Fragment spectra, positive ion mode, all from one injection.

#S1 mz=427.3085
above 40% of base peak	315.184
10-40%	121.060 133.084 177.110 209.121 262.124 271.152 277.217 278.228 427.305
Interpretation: Best ion formula, uncertain: C24H43O6+. Another ion of the same compound would help confirm this. Much of the strong signal is not assigned to this ion. Eluted at 9.1 min.

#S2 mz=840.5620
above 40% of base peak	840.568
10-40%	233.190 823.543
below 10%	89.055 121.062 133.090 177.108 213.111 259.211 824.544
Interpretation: Best ion formula, uncertain: C42H82NO15+. The call may need more than this one scan. Eluted at 8.8 min.

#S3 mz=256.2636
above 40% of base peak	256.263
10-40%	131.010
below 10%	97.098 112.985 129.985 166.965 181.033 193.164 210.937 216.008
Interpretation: Best ion formula, uncertain: C16H34NO+. A better scan would help confirm this. Eluted at 9.1 min.

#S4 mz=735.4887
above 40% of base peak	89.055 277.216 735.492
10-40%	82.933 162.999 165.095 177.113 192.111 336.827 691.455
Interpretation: Best ion formula, uncertain: C38H71O13+. Another ion of the same compound would help confirm this. Much of the strong signal is not assigned to this ion. Eluted at 8.9 min.

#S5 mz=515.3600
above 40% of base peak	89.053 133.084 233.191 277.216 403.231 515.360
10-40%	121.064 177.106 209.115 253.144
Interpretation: Likely formula C28H50O8 ([M+H]+, ion C28H51O8+). A better scan would help confirm this. Eluted at 8.8 min.
Chance of each structure for C28H50O8 [M+H]+: 23% CC(C)(C)CC(C)(C)c1ccc(OCCOCCOCCOCCOCCOCCOCCO)cc1; 5% CCCCCCCCc1ccc(OCCOCCOCCOCCOCCOCCOCCO)cc1; 4% CC(C)CCCCCOCCOCCOCCOCCOCCOCCOCCOc1ccccc1; 4% CCCCCC(C)(C)c1ccc(OCCOCCOCCOCCOCCOCCOCCO)cc1; 3% CCCCCCCCc1ccccc1OOCCOCCOCCOCCOCCOCCOCC; 61% something else
Peak formulas, by exact mass: 209.115 = C12H17O3+; 253.144 = C14H21O4+; 277.216 = C18H29O2+; 403.231 = C20H35O8+ (loss of C8H16); 515.360 = C28H51O8+ (precursor)

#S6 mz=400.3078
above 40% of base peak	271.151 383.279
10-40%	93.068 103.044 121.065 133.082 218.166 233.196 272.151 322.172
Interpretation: The ion is C22H42NO5+. A better scan would help confirm this. Eluted at 8.9 min.
Peak formulas, by exact mass: 93.068 = C7H9+; 271.151 = C14H23O5+ (loss of C8H19N); 383.279 = C22H39O5+ (loss of NH3)

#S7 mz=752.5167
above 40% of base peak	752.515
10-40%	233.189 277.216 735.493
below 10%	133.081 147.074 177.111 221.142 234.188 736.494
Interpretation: Best ion formula, uncertain: C38H74NO13+. Eluted at 8.7 min.
Chance of each structure for C38H70O13 [M+NH4]+: 15% CCCCCCCCc1ccc(OCCOCCOCCOCCOCCOCCOCCOCCOCCOCCOCCOCCO)cc1; 5% CC(C)(C)CC(C)(C)c1ccc(OCCOCCOCCOCCOCCOCCOCCOCCOCCOCCOCCOCCO)cc1; 80% something else
Peak formulas, by exact mass: 277.216 = C18H29O2+; 735.493 = C38H71O13+ (loss of NH3); 752.515 = C38H74NO13+ (precursor)

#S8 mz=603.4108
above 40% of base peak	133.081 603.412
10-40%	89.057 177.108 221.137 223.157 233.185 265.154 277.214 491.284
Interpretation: Best ion formula, uncertain: C32H59O10+. A better scan would help confirm this. Eluted at 8.7 min.

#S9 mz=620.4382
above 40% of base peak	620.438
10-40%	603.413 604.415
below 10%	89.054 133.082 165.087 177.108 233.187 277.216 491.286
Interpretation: [M+NH4]+ of C32H58O10; best candidate, uncertain: Igepal CA, CC(C)(C)CC(C)(C)c1ccc(OCCOCCOCCOCCOCCOCCOCCOCCOCCO)cc1. Likely class: Benzene and substituted derivatives. Eluted at 9.1 min.
Chance of each structure for C32H58O10 [M+NH4]+: 58% Igepal CA, CC(C)(C)CC(C)(C)c1ccc(OCCOCCOCCOCCOCCOCCOCCOCCOCCO)cc1; 13% CCCCCCCCc1ccc(OCCOCCOCCOCCOCCOCCOCCOCCOCCO)cc1; 29% something else
Peak formulas, by exact mass: 277.216 = C18H29O2+; 491.286 = C24H43O10+ (loss of C8H19N); 603.413 = C32H59O10+ (loss of NH3); 620.438 = C32H62NO10+ (precursor)

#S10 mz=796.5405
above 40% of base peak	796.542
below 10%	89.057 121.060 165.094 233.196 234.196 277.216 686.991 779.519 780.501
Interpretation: Best ion formula, uncertain: C40H78NO14+. A better scan would help confirm this. Eluted at 8.8 min.

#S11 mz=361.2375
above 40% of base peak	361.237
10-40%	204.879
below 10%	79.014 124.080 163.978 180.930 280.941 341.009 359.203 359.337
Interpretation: Best ion formula, uncertain: C22H33O4+. A better scan would help confirm this. Eluted at 8.9 min.

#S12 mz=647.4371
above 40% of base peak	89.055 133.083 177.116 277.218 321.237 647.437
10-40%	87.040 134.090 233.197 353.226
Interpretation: Best ion formula, uncertain: C34H63O11+. A better scan would help confirm this. Much of the strong signal is not assigned to this ion. Eluted at 9.0 min.

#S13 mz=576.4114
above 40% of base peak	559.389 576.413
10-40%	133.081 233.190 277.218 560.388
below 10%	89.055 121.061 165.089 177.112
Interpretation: The ion is C30H58NO9+. A better scan would help confirm this. Eluted at 9.1 min.

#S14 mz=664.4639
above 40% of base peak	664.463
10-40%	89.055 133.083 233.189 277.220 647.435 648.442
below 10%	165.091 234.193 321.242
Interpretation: [M+NH4]+ of C34H62O11; best candidate, uncertain: Oxtoxynol-10, CC(C)(C)CC(C)(C)c1ccc(OCCOCCOCCOCCOCCOCCOCCOCCOCCOCCO)cc1. Likely class: Benzene and substituted derivatives. Eluted at 9.2 min.
Chance of each structure for C34H62O11 [M+NH4]+: 57% Oxtoxynol-10, CC(C)(C)CC(C)(C)c1ccc(OCCOCCOCCOCCOCCOCCOCCOCCOCCOCCO)cc1; 10% CCCCCCCCc1ccc(OCCOCCOCCOCCOCCOCCOCCOCCOCCOCCO)cc1; 4% CCCCCC(C)(C)c1ccc(OCCOCCOCCOCCOCCOCCOCCOCCOCCOCCO)cc1; 29% something else
Peak formulas, by exact mass: 165.091 = C10H13O2+; 321.242 = C20H33O3+; 647.435 = C34H63O11+ (loss of NH3); 664.463 = C34H66NO11+ (precursor)

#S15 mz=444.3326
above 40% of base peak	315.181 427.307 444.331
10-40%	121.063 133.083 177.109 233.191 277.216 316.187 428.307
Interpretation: Best ion formula, uncertain: C24H46NO6+. Eluted at 8.7 min.
Peak formulas, by exact mass: 315.181 = C16H27O6+ (loss of C8H19N); 427.307 = C24H43O6+ (loss of NH3); 444.331 = C24H46NO6+ (precursor)

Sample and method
Sample origin: Citrus sinensis
Instrument: maXis 4G
This injection: material: leaf; extract: ethanol (100%)
Data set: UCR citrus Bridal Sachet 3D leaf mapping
Keywords: citrus, orange, HLB, greening, leaf
Repository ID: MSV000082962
